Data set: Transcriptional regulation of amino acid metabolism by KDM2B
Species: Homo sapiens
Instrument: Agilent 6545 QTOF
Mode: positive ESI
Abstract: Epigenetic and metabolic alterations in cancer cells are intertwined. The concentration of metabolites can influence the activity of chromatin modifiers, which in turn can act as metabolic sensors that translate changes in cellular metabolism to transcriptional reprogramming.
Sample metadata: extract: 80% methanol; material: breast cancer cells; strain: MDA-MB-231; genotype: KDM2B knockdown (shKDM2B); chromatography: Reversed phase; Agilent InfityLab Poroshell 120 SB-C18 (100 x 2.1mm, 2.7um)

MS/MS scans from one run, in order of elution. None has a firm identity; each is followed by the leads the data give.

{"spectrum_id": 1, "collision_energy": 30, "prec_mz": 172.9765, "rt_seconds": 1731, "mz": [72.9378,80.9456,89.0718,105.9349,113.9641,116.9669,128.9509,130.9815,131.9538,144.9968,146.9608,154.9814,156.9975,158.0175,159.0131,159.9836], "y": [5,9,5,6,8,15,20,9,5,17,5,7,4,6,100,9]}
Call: Likely inorganic or metal-containing ion. Estimated probability 0.80.

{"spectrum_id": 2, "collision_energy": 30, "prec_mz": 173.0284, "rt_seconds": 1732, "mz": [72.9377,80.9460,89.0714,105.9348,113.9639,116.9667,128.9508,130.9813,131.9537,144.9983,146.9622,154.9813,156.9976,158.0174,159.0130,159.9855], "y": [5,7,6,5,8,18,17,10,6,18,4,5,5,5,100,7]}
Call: Likely inorganic or metal-containing ion. Estimated probability 0.80.

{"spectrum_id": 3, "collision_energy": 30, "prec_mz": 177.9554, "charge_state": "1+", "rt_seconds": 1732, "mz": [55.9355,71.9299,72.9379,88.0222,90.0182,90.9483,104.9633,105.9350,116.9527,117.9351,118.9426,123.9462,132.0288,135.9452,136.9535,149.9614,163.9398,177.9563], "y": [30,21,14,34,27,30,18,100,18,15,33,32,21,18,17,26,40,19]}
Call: Likely inorganic or metal-containing ion. Estimated probability 0.80.

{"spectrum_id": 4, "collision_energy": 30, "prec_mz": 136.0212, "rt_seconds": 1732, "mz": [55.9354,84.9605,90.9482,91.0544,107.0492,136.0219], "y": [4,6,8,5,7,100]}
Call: Ion formula probably C7H6NS+. A better scan would help confirm this.

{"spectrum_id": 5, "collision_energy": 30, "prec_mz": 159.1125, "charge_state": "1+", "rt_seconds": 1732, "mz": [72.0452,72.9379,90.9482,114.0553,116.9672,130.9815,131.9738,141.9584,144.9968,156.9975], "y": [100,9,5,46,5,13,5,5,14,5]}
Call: Tentatively N,N-dimethylmorpholine-4-carboxamide, CN(C)C(=O)N1CCOCC1 or a related isomer (C7H14N2O2, [M+H]+). Estimated probability 0.51.
Assigned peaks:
72.0452 C3H6NO+ (C4H9NO lost)
114.0553 C5H8NO2+ (C2H7N lost)
Structure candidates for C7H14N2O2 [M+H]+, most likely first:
N,N-dimethylmorpholine-4-carboxamide, CN(C)C(=O)N1CCOCC1 (0.48)
not listed (0.52)

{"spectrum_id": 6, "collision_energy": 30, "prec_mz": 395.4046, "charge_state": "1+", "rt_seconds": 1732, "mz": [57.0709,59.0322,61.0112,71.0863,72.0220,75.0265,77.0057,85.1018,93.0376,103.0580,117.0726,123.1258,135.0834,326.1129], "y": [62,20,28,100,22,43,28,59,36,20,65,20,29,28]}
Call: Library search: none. No confident formula. Low-mass fragments fit 85.1018 C6H13+, 71.0863 C5H11+.

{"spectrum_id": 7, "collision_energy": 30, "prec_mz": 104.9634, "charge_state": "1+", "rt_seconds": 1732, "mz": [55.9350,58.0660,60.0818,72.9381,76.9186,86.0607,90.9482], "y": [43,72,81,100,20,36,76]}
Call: Likely iron adduct ion: FeCH5O2+. Estimated probability 0.97.

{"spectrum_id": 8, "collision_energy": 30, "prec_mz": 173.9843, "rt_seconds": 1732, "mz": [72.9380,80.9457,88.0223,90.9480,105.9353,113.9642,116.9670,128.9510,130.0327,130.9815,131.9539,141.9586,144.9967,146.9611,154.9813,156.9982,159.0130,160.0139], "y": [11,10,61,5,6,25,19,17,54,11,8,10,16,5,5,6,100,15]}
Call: Likely inorganic or metal-containing ion. Estimated probability 0.80.

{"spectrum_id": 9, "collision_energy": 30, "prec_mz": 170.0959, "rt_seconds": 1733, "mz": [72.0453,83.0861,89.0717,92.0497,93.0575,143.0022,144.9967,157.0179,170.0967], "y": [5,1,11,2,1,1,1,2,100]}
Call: Ion formula C12H12N+; adduct and structure open.

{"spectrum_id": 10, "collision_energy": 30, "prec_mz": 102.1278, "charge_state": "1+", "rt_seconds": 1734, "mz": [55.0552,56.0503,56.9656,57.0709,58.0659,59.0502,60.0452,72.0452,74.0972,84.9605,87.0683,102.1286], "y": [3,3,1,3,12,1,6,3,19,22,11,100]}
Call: Ion formula probably C6H16N+.

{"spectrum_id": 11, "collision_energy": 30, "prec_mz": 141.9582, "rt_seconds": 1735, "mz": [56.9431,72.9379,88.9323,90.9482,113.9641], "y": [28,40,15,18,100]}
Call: Likely inorganic or metal-containing ion. Estimated probability 0.65.

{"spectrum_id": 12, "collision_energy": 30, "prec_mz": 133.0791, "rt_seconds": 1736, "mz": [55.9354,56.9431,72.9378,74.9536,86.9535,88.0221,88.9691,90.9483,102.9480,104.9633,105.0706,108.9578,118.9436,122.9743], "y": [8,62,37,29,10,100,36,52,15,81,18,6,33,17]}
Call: Ion formula probably C5H13N2S+. Much of the strong signal is not assigned to this ion. The spectrum may be mixed.

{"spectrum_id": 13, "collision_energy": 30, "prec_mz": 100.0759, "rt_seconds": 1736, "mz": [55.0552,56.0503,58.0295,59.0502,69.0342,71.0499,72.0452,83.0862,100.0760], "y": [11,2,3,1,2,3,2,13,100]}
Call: Ion formula probably C5H10NO+. Estimated probability 0.85.
Assigned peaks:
55.0552 C4H7+ (CH3NO lost)
56.0503 C3H6N+ (C2H4O lost)
58.0295 C2H4NO+ (C3H6 lost)
59.0502 C3H7O+ (C2H3N lost)
69.0342 C4H5O+ (CH5N lost)
71.0499 C4H7O+ (CH3N lost)
72.0452 C3H6NO+ (C2H4 lost)
100.0760 C5H10NO+ precursor

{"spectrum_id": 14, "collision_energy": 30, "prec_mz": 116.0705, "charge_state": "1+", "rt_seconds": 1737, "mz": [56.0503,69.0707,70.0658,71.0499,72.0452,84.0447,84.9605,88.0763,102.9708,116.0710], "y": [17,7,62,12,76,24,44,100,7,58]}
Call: Likely formula C5H9NO2 ([M+H]+, ion C5H10NO2+). Estimated probability 0.77.
Assigned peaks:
56.0503 C3H6N+ (C2H4O2 lost)
70.0658 C4H8N+ (CH2O2 lost)
71.0499 C4H7O+ (CH3NO lost)
72.0452 C3H6NO+ (C2H4O lost)
84.0447 C4H6NO+ (CH4O lost)
88.0763 C4H10NO+ (CO lost)
116.0710 C5H10NO2+ precursor

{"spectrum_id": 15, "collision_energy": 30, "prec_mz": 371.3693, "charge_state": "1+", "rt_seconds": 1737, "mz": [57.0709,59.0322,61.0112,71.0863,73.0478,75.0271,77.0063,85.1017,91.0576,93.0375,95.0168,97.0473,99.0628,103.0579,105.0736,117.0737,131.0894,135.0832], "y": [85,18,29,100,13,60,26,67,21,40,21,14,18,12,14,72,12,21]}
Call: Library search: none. No confident formula. Low-mass fragments fit 85.1017 C6H13+, 71.0863 C5H11+.

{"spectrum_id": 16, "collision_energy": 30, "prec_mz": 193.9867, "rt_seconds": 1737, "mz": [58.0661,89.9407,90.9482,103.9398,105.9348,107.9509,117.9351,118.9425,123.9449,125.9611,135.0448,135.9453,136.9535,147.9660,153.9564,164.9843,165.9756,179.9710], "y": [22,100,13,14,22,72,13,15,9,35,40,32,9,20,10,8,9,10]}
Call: Likely inorganic or metal-containing ion. Estimated probability 0.80.

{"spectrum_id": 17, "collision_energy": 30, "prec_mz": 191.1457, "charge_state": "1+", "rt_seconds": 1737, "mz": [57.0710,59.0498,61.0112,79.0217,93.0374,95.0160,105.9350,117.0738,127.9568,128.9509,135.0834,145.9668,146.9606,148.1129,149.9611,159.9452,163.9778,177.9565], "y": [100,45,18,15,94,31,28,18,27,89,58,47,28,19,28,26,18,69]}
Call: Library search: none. No confident formula. Mass differences fit C4H8 to 135.0834. Low-mass fragments fit 59.0498 C3H7O+.

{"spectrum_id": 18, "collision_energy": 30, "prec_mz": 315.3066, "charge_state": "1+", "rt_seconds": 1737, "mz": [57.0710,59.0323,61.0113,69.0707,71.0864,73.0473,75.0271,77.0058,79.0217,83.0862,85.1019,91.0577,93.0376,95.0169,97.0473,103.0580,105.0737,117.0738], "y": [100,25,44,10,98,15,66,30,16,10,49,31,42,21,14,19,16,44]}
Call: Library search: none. No confident formula. Low-mass fragments fit 85.1019 C6H13+, 83.0862 C6H11+.

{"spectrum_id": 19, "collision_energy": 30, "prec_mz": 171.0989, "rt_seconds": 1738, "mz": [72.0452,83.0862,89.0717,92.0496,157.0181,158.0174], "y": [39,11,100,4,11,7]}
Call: Ion formula probably C12H12N+. What was isolated is the M+1 isotope of that ion.

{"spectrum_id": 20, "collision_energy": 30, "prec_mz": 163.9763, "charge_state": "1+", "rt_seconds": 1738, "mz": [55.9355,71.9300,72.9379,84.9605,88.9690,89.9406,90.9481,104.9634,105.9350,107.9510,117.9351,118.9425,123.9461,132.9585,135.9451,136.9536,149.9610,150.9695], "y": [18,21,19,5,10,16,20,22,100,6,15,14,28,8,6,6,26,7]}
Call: Likely inorganic or metal-containing ion. Estimated probability 0.80.

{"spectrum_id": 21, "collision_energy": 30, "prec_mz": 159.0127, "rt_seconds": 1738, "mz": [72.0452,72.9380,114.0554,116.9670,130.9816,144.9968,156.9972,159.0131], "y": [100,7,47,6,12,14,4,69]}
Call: Likely inorganic or metal-containing ion. A better scan would help confirm this. Estimated probability 0.78.

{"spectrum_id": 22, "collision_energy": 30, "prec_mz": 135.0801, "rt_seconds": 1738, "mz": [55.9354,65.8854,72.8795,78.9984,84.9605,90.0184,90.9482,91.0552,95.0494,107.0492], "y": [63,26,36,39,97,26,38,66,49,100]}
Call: Ion formula C9H11O+; adduct and structure open.

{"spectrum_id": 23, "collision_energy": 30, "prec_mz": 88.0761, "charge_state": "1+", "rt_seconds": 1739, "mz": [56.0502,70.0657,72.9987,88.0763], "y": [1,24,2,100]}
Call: Ion formula C4H10NO+; adduct and structure open. Estimated probability 0.92.
Assigned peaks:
56.0502 C3H6N+ (CH4O lost)
70.0657 C4H8N+ (H2O lost)
88.0763 C4H10NO+ precursor
Structure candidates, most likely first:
Diethanolamine, OCCNCCO as [M+H-H2O]+ (0.28)
1,2-dimethylaziridin-2-ol, CN1CC1(C)O as [M+H]+ (0.05)
2-(1-Aziridinyl)ethanol, OCCN1CC1 as [M+H]+ (0.04)
not listed (0.63)

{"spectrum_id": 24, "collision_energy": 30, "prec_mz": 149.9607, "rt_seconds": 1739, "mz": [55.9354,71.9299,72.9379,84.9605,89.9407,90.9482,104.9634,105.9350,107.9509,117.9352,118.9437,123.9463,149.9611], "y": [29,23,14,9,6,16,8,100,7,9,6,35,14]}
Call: Likely inorganic or metal-containing ion. Estimated probability 0.80.

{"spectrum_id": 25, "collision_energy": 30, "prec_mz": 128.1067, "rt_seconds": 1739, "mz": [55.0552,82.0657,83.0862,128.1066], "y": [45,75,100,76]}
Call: Likely formula C7H13NO ([M+H]+, ion C7H14NO+). Estimated probability 0.83.
Assigned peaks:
55.0552 C4H7+ (C3H7NO lost)
82.0657 C5H8N+ (C2H6O lost)
83.0862 C6H11+ (CH3NO lost)
128.1066 C7H14NO+ precursor
Structure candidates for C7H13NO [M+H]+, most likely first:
N-Cyclohexylformamide, O=CNC1CCCCC1 (0.37)
Cyclohexanecarboxamide, NC(=O)C1CCCCC1 (0.04)
not listed (0.59)
